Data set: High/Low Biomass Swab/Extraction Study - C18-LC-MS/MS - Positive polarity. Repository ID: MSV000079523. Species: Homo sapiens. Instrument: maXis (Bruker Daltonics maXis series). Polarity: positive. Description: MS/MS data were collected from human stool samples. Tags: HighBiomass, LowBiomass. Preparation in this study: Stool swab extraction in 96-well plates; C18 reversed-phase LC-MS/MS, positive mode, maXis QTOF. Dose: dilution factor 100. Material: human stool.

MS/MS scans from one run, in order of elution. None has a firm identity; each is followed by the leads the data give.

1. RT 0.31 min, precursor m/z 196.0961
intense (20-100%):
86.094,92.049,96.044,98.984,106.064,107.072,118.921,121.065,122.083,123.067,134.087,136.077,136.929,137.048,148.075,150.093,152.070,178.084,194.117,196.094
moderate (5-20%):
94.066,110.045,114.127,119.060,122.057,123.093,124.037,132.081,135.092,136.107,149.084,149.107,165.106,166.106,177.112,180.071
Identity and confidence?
Ion formula probably C10H14NO3+.

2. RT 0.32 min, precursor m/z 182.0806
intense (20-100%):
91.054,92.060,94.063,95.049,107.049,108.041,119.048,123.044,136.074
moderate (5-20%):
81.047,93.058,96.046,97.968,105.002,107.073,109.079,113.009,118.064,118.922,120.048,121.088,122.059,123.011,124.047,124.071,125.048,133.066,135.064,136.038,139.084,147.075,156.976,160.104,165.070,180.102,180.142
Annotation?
The ion is C9H12NO3+.

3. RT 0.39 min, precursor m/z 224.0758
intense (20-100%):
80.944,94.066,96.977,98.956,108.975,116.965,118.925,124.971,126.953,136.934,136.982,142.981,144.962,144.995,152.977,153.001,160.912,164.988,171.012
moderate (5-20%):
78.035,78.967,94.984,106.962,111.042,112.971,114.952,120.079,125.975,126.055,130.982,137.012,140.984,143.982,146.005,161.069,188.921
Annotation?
Small ions: 94.066 C6H8N+, 78.035 C5H4N+. No confident formula. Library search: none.

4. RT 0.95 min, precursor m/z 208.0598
intense (20-100%):
116.050 [C8H6N+ (C2H4O4 lost)],144.044 [C9H6NO+ (CH2O2 + H2O lost)],148.040 [C8H6NO2+ (C2H4O2 lost)],162.054 [C9H8NO2+ (CH2O2 lost)],163.057
moderate (5-20%):
79.960,84.963,87.011,89.038 [C7H5+],98.954,98.989,106.066 [C7H8N+],107.928,116.987,120.990,121.042,122.971,123.042,123.070,123.953,131.061,132.926,134.035,134.057,135.039,138.896,139.116,140.985,145.026,145.046,147.015,148.969,150.088,150.937,151.049,164.108
Identity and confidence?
Ion formula probably C10H10NO4+. Estimated probability 0.56.

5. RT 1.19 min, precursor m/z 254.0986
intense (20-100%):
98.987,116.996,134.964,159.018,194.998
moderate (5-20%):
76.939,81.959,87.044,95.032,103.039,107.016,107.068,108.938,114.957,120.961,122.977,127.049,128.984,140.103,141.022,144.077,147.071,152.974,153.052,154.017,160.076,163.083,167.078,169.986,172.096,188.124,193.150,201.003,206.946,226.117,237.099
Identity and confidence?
Small ions: 87.044 C4H7O2+. No confident formula. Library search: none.

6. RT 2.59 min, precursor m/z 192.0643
intense (20-100%):
128.049 [C9H6N+ (CH2O2 + H2O lost)],129.051,132.045 [C8H6NO+ (C2H4O2 lost)],146.060 [C9H8NO+ (CH2O2 lost)]
moderate (5-20%):
80.945,81.072,86.978,87.042,91.053 [C7H7+],95.046,98.955,99.941,101.036,102.955,104.051 [C7H6N+ (C3H4O3 lost)],104.967,105.978,106.083,107.960,108.942,115.059,118.065 [C8H8N+ (C2H2O3 lost)],119.001,123.984,124.013,124.088,126.955,130.084,132.956,133.045,135.022,135.957,136.958,147.062,149.088,176.980
What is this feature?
Ion formula probably C10H10NO3+. Estimated probability 0.72.

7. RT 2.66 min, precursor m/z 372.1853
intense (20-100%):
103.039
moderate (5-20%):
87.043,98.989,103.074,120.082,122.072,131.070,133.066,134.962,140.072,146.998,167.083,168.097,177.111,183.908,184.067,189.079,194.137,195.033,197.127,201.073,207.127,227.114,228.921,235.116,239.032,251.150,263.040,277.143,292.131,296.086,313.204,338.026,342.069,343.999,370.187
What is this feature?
Small ions: 120.082 C8H10N+, 103.039 C4H7O3+. No confident formula. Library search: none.

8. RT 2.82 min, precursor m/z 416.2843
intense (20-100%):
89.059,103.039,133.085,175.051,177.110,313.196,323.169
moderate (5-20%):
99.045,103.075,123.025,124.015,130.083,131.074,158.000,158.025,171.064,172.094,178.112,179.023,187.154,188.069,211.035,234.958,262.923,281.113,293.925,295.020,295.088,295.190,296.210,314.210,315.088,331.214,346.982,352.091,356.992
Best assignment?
Small ions: 103.039 C4H7O3+, 89.059 C4H9O2+. Possible markers: 89.059 (polyethylene glycol unit). No confident formula. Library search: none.

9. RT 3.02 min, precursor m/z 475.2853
intense (20-100%):
89.060 [C4H9O2+],133.085 [C6H13O3+],177.111,415.254 [C18H39O10+ (CH4N2O lost)],473.195
moderate (5-20%):
87.044 [C4H7O2+],134.089,178.115,195.121,213.019,221.141,257.048,283.169,295.195,313.203 [C17H29O5+],327.198,355.228,371.226 [C16H35O9+],416.255
faint (0-5%):
131.070 [C6H11O3+],265.163 [C12H25O6+],301.096
Identity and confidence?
[M+NH4]+ of C19H39NO11; best candidate, uncertain: NC(=O)OCCOCCOCCOCCOCCOCCOCCOCCOCCO. This scan alone may not settle the call. Estimated probability 0.67.
Candidates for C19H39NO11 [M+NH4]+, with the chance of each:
- NC(=O)OCCOCCOCCOCCOCCOCCOCCOCCOCCO (67%)
- not listed (33%)

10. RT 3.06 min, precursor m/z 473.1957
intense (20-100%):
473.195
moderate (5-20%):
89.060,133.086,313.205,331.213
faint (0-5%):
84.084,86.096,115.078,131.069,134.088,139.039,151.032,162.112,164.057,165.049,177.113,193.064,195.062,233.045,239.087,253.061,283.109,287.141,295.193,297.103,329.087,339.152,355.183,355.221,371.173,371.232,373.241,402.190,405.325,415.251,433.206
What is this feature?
Small ions: 89.060 C4H9O2+, 86.096 C5H12N+. Possible markers: 89.060 (polyethylene glycol unit). No confident formula. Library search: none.

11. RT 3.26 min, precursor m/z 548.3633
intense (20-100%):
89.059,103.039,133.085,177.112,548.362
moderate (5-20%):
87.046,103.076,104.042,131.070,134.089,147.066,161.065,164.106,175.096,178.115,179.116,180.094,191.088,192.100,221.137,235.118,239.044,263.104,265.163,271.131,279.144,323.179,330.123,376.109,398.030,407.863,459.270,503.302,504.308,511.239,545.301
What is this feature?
Neutral losses: C2H7N to 503.302. Small ions: 103.039 C4H7O3+, 89.059 C4H9O2+. Possible markers: 89.059 (polyethylene glycol unit). Ranked ion formulas (unconfirmed): C31H50NO7+ 0.09. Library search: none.

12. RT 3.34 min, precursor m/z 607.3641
intense (20-100%):
89.060 [C4H9O2+],133.086 [C6H13O3+],177.112,221.137 [C10H21O5+],591.358,605.274
moderate (5-20%):
134.090,265.163 [C12H25O6+],309.191 [C14H29O7+],353.215 [C16H33O8+],547.330 [C24H51O13+ (CH4N2O lost)],592.359
faint (0-5%):
87.045 [C4H7O2+],175.096 [C8H15O4+],178.115,219.122 [C10H19O5+],327.203 [C14H31O8+],397.244 [C18H37O9+]
Which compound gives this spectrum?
Ion formula probably C25H55N2O14+. This scan alone may not settle the call. Estimated probability 0.72.
Candidates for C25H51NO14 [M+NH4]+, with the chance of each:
- NC(=O)OCCOCCOCCOCCOCCOCCOCCOCCOCCOCCOCCOCCO (in silico) (10%)
- not listed (90%)

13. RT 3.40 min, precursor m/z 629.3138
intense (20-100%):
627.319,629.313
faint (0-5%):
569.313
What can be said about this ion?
The ion is C26H54KO14+. This ion alone may not settle the call.

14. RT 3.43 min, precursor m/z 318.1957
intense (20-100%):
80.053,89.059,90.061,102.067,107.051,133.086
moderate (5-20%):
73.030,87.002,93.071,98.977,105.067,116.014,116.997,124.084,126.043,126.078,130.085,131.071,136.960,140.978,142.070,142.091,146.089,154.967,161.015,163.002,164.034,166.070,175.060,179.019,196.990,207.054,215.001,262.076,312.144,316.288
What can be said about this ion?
Small ions: 93.071 C7H9+, 89.059 C4H9O2+, 73.030 C3H5O2+. Possible markers: 89.059 (polyethylene glycol unit). No confident formula. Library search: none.

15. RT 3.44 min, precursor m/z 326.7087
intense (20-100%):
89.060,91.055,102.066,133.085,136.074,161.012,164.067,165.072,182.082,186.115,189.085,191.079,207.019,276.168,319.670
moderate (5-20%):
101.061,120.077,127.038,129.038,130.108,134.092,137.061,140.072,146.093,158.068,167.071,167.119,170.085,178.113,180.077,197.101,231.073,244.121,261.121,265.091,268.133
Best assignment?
Small ions: 101.061 C5H9O2+, 91.055 C7H7+, 89.060 C4H9O2+. Possible markers: 91.055 (benzyl or tropylium), 89.060 (polyethylene glycol unit). No confident formula. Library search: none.

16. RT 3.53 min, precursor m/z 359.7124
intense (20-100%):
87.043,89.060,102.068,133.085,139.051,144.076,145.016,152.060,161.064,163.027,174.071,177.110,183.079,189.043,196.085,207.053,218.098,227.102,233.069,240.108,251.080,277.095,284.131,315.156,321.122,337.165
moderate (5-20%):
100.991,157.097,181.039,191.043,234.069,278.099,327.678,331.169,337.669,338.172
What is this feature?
Small ions: 144.076 C5H10N3O2+, 89.060 C4H9O2+, 87.043 C4H7O2+. Possible markers: 89.060 (polyethylene glycol unit). No confident formula. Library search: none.
